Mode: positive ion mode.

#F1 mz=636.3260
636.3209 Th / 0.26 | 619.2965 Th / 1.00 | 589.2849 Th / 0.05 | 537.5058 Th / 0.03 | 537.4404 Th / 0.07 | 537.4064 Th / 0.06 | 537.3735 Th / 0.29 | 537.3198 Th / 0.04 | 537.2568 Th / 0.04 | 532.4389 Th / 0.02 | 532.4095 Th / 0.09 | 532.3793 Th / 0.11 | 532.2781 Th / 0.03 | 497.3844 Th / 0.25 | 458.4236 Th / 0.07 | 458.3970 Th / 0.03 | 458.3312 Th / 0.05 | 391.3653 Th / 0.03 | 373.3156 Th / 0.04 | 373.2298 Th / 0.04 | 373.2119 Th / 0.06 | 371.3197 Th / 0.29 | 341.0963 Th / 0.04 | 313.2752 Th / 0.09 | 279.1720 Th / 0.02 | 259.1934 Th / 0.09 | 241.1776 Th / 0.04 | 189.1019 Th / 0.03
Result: Formula candidates: C34H51N3NaO3S2+ (83% of fragment height). RT 4.2 min.

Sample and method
Organism: Mus musculus
Sample: method: QTOF positive mode; sex: male; genotype: ABCA1/ABCG1 double knockout, RPE specific (Tyrosinase Cre); material: retinal tissue; time: 1 year old
Project: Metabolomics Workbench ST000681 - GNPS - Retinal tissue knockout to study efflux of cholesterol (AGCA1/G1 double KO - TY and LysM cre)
